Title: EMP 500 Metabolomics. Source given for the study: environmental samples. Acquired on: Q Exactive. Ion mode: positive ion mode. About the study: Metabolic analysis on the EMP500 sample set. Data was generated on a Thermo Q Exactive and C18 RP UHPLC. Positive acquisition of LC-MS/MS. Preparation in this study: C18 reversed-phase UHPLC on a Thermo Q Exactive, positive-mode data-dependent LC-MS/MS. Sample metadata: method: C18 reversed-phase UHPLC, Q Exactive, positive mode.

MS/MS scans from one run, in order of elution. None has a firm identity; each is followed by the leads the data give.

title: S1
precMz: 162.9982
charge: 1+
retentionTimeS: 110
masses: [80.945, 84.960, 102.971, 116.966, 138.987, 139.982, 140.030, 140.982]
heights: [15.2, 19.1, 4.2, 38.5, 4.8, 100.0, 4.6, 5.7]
Likely inorganic or metal-containing ion. A better scan would help confirm this. (p = 0.78)

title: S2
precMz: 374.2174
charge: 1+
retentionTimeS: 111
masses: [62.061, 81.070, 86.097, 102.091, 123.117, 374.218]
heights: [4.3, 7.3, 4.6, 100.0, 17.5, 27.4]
assignment: ["C2H8NO+", "C6H9+", "C5H12N+", "C5H12NO+", "C9H15+", "C18H32NO7+ precursor"]
Tentative composition C18H32NO7+. A better scan would help confirm this. (p = 0.74)

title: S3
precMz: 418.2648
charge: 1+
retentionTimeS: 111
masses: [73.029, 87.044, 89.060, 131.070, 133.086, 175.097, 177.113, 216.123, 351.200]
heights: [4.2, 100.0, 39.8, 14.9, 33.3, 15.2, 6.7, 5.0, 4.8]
assignment: ["C3H5O2+", "C4H7O2+", "C4H9O2+", "C6H11O3+", "C6H13O3+", "C8H15O4+", "C8H17O4+", "C10H18NO4+", "C16H31O8+ (loss of CH9NO2)"]
Tentative composition C17H40NO10+. (p = 0.67)

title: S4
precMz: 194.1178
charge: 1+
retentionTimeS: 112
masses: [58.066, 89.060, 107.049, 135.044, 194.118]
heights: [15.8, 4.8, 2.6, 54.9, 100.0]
assignment: ["C3H8N+", null, "C7H7O+ (loss of C4H9NO)", "C8H7O2+ (loss of C3H9N)", "C11H16NO2+ precursor"]
C11H16NO2+; most likely C11H16NO2 as [M]+. No structure assigned. (p = 0.87).
Chance of each structure for C11H16NO2 [M]+: 0.57 (4-carboxyphenyl)methyl-trimethylazanium, C[N+](C)(C)Cc1ccc(C(=O)O)cc1 | 0.06 (3-carboxyphenyl)methyl-trimethylazanium, C[N+](C)(C)Cc1cccc(C(=O)O)c1 | 0.37 something else

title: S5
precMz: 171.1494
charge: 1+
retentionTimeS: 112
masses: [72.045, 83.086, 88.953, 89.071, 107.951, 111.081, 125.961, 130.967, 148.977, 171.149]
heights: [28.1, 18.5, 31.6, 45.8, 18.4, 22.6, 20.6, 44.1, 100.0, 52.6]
C9H19N2O+; most likely C9H18N2O as [M+H]+. No structure assigned. Much of the strong signal is not assigned to this ion.

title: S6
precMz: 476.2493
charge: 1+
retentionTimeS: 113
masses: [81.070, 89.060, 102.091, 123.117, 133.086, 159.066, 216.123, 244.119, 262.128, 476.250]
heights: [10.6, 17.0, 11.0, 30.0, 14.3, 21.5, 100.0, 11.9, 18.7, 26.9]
Formula candidates: C22H38NO10+ (score 0.54, explains 90%). Under C22H38NO10+: assigned ions: 262.128 C11H20NO6+, 244.119 C11H18NO5+, 216.123 C10H18NO4+, 159.066 C7H11O4+, 133.086 C6H13O3+, 123.117 C9H15+, 89.060 C4H9O2+, 81.070 C6H9+.

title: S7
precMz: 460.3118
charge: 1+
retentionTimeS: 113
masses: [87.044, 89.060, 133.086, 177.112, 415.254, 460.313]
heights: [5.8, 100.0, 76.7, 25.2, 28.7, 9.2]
assignment: ["C4H7O2+", "C4H9O2+", "C6H13O3+", "C8H17O4+", "C18H39O10+ (loss of C2H7N)", "C20H46NO10+ precursor"]
Tentatively PEG-10EO, CCOCCOCCOCCOCCOCCOCCOCCOCCOCCO (C20H42O10, [M+NH4]+). Class: Organooxygen compounds. (p = 0.55).
Chance of each structure for C20H42O10 [M+NH4]+: 0.55 PEG-10EO, CCOCCOCCOCCOCCOCCOCCOCCOCCOCCO | 0.45 something else

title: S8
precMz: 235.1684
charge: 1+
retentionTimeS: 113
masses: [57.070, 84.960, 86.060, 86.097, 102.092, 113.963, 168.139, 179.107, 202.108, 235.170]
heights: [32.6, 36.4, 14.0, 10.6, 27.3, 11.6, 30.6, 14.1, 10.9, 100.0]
Neutral losses: C4H8 to 179.107. Low-mass fragments fit 86.097 C5H12N+, 57.070 C4H9+. Commonly read as 86.097 (leucine or isoleucine immonium), though other structures fit.

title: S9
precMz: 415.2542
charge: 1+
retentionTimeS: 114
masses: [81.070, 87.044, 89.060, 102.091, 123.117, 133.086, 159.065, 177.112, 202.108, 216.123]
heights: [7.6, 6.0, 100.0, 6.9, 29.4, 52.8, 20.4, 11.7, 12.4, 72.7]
assignment: ["C6H9+", "C4H7O2+", "C4H9O2+ (piece *CCOCCO)", null, "C9H15+", "C6H13O3+ (piece *CCOCCOCCO)", "C7H11O4+", "C8H17O4+ (piece *CCOCCOCCOCCO)", null, null]
Likely Nonaethylene glycol, OCCOCCOCCOCCOCCOCCOCCOCCOCCO (C18H38O10, [M+H]+). Class: Organooxygen compounds. (p = 0.86).
Chance of each structure for C18H38O10 [M+H]+: 0.86 Nonaethylene glycol, OCCOCCOCCOCCOCCOCCOCCOCCOCCO | 0.14 something else

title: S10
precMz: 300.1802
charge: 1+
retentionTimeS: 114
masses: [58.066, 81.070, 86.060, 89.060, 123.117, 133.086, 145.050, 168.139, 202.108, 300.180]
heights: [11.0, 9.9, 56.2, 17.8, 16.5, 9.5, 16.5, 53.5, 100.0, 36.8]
assignment: [null, "C6H9+", null, "C4H9O2+", "C9H15+", "C6H13O3+", "C6H9O4+", "C10H18NO+", "C9H16NO4+ (loss of C6H10O)", "C15H26NO5+ precursor"]
Ion formula C15H26NO5+; adduct and structure open. A better scan would help confirm this. (p = 0.94)

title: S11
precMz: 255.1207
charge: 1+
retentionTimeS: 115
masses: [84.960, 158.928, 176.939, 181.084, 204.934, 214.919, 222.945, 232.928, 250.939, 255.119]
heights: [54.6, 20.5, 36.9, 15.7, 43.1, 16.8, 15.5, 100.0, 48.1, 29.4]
Likely inorganic or metal-containing ion. (p = 0.80)

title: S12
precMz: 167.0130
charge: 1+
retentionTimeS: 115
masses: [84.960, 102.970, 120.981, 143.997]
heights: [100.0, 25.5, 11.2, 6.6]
Likely inorganic or metal-containing ion. (p = 0.80)

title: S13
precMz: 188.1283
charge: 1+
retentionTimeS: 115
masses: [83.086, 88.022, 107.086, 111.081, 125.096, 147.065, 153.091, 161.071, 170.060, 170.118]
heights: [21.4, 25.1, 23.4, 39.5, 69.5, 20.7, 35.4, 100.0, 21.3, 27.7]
assignment: ["C6H11+", null, "C8H11+ (loss of CH7NO3)", "C7H11O+ (loss of C2H7NO2)", "C8H13O+ (loss of CH5NO2)", null, "C9H13O2+ (loss of H2O + NH3)", null, null, "C9H16NO2+ (loss of H2O)"]
Ion formula C9H18NO3+; adduct and structure open. (p = 1.00)

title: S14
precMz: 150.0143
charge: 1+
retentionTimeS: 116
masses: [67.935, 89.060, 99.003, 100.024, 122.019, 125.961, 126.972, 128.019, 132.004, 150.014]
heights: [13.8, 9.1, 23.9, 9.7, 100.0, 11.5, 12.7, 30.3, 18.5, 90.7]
Neutral losses: H2O to 132.004, CO to 122.019.

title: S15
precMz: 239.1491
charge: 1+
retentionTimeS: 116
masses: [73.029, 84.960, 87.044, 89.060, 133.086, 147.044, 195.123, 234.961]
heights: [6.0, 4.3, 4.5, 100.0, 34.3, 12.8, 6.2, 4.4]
assignment: ["C3H5O2+", null, "C4H7O2+", "C4H9O2+ (piece *CCOCCO)", "C6H13O3+ (piece *CCOCCOCCO)", null, "C8H19O5+ (loss of C2H4O)", null]
Likely pentaethylene glycol, OCCOCCOCCOCCOCCO (C10H22O6, [M+H]+). Class: Organooxygen compounds. (p = 0.84).
Chance of each structure for C10H22O6 [M+H]+: 0.84 pentaethylene glycol, OCCOCCOCCOCCOCCO | 0.16 something else

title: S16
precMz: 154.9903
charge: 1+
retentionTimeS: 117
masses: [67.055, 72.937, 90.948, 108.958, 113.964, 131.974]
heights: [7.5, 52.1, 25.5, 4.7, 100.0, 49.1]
Likely inorganic or metal-containing ion. (p = 0.80)

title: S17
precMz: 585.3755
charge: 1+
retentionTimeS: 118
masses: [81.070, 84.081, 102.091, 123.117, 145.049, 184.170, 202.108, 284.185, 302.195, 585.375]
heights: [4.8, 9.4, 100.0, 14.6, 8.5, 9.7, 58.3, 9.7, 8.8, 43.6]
assignment: ["C6H9+", "C5H10N+", "C5H12NO+", "C9H15+", "C6H9O4+", "C11H22NO+", "C9H16NO4+", "C15H26NO4+", "C15H28NO5+", "C30H53N2O9+ precursor"]
Tentative composition C30H53N2O9+. (p = 0.69).
Chance of each structure for C30H52N2O9 [M+H]+: 0.10 CC1(C)CC(OC(=O)CCC(=O)OC2CC(C)(C)N(CCOC(=O)CCC(=O)O)C(C)(C)C2)CC(C)(C)N1CCO (in silico) | 0.90 something else

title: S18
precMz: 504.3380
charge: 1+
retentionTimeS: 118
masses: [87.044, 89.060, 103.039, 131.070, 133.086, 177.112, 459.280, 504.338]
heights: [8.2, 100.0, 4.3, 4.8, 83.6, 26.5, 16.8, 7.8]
assignment: ["C4H7O2+", "C4H9O2+", "C4H7O3+", "C6H11O3+", "C6H13O3+", "C8H17O4+", "C20H43O11+ (loss of C2H7N)", "C22H50NO11+ precursor"]
Tentatively CCOCCOCCOCCOCCOCCOCCOCCOCCOCCOCCO (C22H46O11, [M+NH4]+). Class: Organooxygen compounds. (p = 0.64).
Chance of each structure for C22H46O11 [M+NH4]+: 0.64 CCOCCOCCOCCOCCOCCOCCOCCOCCOCCOCCO | 0.03 OCCOCCOCCOCCOCCCCOCCOCCOCCOCCOCCO | 0.33 something else

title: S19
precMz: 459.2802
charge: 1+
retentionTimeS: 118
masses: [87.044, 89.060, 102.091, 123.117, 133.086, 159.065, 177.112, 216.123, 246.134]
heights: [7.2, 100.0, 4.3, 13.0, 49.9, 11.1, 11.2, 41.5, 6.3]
assignment: ["C4H7O2+", "C4H9O2+ (piece *CCOCCO)", null, "C9H15+", "C6H13O3+ (piece *CCOCCOCCO)", "C7H11O4+", "C8H17O4+ (piece *CCOCCOCCOCCO)", null, null]
Likely decaethylene glycol, OCCOCCOCCOCCOCCOCCOCCOCCOCCOCCO (C20H42O11, [M+H]+). Class: Organooxygen compounds. (p = 0.76).
Chance of each structure for C20H42O11 [M+H]+: 0.76 decaethylene glycol, OCCOCCOCCOCCOCCOCCOCCOCCOCCOCCO | 0.24 something else

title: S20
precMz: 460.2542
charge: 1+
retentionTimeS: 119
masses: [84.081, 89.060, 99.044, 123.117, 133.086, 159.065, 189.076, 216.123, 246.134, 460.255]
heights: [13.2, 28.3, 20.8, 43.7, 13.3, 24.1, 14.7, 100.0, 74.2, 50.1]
assignment: ["C5H10N+", "C4H9O2+", "C5H7O2+", "C9H15+", "C6H13O3+", "C7H11O4+", "C8H13O5+", "C10H18NO4+", "C11H20NO5+", "C22H38NO9+ precursor"]
C22H38NO9+; most likely C22H37NO9 as [M+H]+. No structure assigned. (p = 0.85).
Chance of each structure for C22H37NO9 [M+H]+: 0.20 COC(=O)CCC(=O)OC1CC(C)(C)N(CCOC(=O)CCC(=O)OCCO)C(C)(C)C1 (in silico) | 0.80 something else

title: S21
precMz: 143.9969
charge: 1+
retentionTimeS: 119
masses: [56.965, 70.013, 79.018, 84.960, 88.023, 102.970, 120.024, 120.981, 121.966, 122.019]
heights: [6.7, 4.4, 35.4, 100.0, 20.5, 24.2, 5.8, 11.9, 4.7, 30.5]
Likely inorganic or metal-containing ion. A better scan would help confirm this. (p = 0.75)

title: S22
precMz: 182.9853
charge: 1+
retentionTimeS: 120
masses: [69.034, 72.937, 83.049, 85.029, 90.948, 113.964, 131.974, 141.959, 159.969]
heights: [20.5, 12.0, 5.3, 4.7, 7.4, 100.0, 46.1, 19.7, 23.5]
Likely inorganic or metal-containing ion. (p = 0.80)

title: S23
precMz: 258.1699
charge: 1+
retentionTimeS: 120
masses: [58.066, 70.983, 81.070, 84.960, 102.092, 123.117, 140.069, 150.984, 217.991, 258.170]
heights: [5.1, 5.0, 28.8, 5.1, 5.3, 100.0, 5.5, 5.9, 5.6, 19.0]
assignment: [null, null, "C6H9+", null, null, "C9H15+", null, null, null, "C13H24NO4+ precursor"]
C13H24NO4+; most likely C13H20O4 as [M+NH4]+. No structure assigned. (p = 0.78)

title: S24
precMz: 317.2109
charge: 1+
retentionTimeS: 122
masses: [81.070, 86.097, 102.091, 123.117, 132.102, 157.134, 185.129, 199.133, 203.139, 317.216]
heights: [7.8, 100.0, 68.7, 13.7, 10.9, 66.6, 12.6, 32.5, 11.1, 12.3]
Low-mass fragments fit 123.117 C9H15+, 86.097 C5H12N+, 81.070 C6H9+. Commonly read as 86.097 (leucine or isoleucine immonium), though other structures fit.

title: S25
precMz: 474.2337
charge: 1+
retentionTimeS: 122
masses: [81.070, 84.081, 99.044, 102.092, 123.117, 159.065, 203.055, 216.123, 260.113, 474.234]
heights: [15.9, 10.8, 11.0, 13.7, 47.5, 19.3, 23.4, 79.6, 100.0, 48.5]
assignment: ["C6H9+", "C5H10N+", "C5H7O2+", "C5H12NO+", "C9H15+", "C7H11O4+", "C8H11O6+", "C10H18NO4+", "C11H18NO6+", "C22H36NO10+ precursor"]
Tentative composition C22H36NO10+. (p = 0.70)

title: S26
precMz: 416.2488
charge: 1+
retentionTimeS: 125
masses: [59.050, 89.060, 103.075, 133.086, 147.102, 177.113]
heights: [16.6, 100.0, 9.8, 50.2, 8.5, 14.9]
assignment: ["C3H7O+", "C4H9O2+", "C5H11O2+", "C6H13O3+", "C7H15O3+", "C8H17O4+"]
C17H38NO10+; most likely C17H34O10 as [M+NH4]+. No structure assigned. Class: Carboxylic acids and derivatives. (p = 0.85).
Chance of each structure for C17H34O10 [M+NH4]+: 0.21 O=COCCOCCOCCOCCOCCOCCOCCOCCO (in silico) | 0.79 something else

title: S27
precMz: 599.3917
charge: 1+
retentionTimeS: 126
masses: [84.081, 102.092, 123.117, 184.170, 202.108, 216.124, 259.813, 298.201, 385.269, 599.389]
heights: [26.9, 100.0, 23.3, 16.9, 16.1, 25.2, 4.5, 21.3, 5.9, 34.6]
Low-mass fragments fit 123.117 C9H15+, 84.081 C5H10N+. Commonly read as 84.081 (lysine or pipecolate immonium), though other structures fit.

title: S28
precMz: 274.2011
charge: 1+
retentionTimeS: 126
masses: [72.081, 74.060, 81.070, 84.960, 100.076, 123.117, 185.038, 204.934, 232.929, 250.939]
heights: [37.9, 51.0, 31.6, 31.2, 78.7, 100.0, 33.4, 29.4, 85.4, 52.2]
assignment: ["C4H10N+", "C3H8NO+", "C6H9+", null, "C5H10NO+", "C9H15+", null, null, null, null]
C14H28NO4+; most likely C14H27NO4 as [M+H]+. No structure assigned. (p = 0.73)

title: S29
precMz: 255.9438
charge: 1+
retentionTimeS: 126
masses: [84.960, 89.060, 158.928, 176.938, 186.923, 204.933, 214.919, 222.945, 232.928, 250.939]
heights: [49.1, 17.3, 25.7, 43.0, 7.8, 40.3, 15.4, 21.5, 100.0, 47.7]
Likely inorganic or metal-containing ion. (p = 0.80)

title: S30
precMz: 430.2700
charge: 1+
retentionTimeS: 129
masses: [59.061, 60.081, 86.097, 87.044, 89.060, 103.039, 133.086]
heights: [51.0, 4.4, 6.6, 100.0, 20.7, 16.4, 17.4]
assignment: ["C2H7N2+", "C3H10N+", "C5H12N+", "C4H7O2+", null, "C4H7O3+", null]
Tentative composition C24H36N3O4+. A better scan would help confirm this. (p = 0.80)

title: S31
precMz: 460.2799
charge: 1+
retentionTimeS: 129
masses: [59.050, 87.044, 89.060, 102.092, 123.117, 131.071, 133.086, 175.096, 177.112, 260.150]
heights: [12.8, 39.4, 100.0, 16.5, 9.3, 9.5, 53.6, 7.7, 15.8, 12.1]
Low-mass fragments fit 123.117 C9H15+, 89.060 C4H9O2+, 87.044 C4H7O2+, 59.050 C3H7O+. Commonly read as 89.060 (polyethylene glycol unit), though other structures fit. Formula candidates: C23H43NO6P+ (score 0.14, explains 93%); C25H38N3O5+ (score 0.12, explains 96%); C21H44NNaO6P+ (score 0.12, explains 93%).

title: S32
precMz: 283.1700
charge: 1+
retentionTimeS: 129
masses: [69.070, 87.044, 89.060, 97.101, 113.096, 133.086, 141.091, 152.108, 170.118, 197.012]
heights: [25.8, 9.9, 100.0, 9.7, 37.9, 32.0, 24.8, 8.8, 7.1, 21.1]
Low-mass fragments fit 97.101 C7H13+, 89.060 C4H9O2+, 87.044 C4H7O2+, 69.070 C5H9+. Commonly read as 89.060 (polyethylene glycol unit), though other structures fit.

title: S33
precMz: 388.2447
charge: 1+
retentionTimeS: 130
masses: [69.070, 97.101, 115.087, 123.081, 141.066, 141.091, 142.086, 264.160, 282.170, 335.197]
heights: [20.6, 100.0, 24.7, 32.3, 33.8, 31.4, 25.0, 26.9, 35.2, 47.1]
assignment: ["C5H9+", "C7H13+", "C5H11N2O+", "C8H11O+", "C6H9N2O2+", "C8H13O2+", "C7H12NO2+", "C15H22NO3+", "C15H24NO4+", "C18H27N2O4+ (loss of 2 H2O + NH3)"]
C18H34N3O6+; most likely C18H30N2O6 as [M+NH4]+. No structure assigned. (p = 0.80)

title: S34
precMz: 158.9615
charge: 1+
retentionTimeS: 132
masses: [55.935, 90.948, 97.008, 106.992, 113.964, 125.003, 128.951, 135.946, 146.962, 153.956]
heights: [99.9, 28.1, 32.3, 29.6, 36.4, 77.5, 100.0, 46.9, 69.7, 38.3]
Likely inorganic or metal-containing ion. (p = 0.80)
